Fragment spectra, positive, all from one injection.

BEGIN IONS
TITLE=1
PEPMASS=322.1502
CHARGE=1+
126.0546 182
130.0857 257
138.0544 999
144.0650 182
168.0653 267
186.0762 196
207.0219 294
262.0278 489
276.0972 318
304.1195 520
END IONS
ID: Best ion formula, uncertain: C13H24NO8+. A better scan would help confirm this. RT = 114 s

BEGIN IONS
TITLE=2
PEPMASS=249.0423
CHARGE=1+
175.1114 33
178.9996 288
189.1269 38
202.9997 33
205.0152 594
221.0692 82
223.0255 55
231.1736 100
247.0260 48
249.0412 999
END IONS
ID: Reads as iron adduct ion (FeC8H17O5+). Confidence 0.78. RT = 97 s

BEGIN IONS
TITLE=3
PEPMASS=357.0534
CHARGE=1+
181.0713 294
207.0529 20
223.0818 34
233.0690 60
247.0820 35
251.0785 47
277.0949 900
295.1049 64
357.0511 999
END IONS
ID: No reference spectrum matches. No confident formula. Precursor loses SO3 to 277.0949. RT = 91 s

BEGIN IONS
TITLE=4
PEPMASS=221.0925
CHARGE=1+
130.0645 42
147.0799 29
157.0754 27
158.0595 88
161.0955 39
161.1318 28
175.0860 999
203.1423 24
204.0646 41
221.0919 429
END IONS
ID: [M+H]+ of C11H12N2O3; best candidate, uncertain: Oxindolylalanine, NC(CC1C(=O)Nc2ccccc21)C(=O)O. Confidence 0.61. RT = 90 s.
Fragment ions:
  221.0919 C11H13N2O3+ (precursor)
  204.0646 C11H10NO3+ (loss of NH3)
  175.0860 C10H11N2O+ (loss of CH2O2)
  158.0595 C10H8NO+ (loss of CH5NO2)
  130.0645 C9H8N+ (loss of C2H5NO3)
Candidates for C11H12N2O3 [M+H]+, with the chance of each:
  Oxindolylalanine, NC(CC1C(=O)Nc2ccccc21)C(=O)O: 61%
  O=C(O)C1CC2c3ccccc3NOC2N1: 4%
  2-(3-amino-2-oxo-3,4-dihydro-1H-quinolin-4-yl)acetic acid, NC1C(=O)Nc2ccccc2C1CC(=O)O: 4%
  O=C(O)C1CC2(O)c3ccccc3NC2N1: 3%
  something else: 28%

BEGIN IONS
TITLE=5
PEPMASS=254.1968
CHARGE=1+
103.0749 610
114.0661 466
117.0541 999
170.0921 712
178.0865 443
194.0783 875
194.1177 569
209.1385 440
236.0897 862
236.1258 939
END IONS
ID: Best ion formula, uncertain: C11H28NO5+. A better scan would help confirm this. RT = 85 s

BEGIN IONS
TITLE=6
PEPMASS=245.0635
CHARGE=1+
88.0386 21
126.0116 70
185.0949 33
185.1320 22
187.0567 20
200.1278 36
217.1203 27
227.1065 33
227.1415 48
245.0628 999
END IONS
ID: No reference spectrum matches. No confident formula. Fragments with one fitting formula: 88.0386 C3H6NO2+. RT = 99 s

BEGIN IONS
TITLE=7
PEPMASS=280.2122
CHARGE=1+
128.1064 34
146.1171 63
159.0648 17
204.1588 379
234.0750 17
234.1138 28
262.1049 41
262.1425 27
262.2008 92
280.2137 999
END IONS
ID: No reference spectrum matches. Candidate ion formulas, none certain: C13H30NO5+, score 0.83. The first would be C13H29NO5 as [M+H]+. Assuming C13H30NO5+: fragments: 262.2008 C13H28NO4+, 204.1588 C10H22NO3+, 146.1171 C7H16NO2+, 128.1064 C7H14NO+. Precursor loses H2O to 262.2008. RT = 99 s

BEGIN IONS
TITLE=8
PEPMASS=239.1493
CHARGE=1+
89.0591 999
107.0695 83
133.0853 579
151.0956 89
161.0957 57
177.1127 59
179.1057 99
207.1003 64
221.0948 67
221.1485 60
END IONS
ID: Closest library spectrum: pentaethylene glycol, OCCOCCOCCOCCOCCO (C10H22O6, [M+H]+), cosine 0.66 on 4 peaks; too weak to name it. Candidate ion formulas, none certain: C10H23O6+, score 0.68. The first would be C10H22O6 as [M+H]+. Assuming C10H23O6+: fragment formulas: 151.0956 C6H15O4+, 133.0853 C6H13O3+, 107.0695 C4H11O3+, 89.0591 C4H9O2+. RT = 82 s

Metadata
Source given for the study: environmental samples
MS platform: LTQ Orbitrap Elite
Sample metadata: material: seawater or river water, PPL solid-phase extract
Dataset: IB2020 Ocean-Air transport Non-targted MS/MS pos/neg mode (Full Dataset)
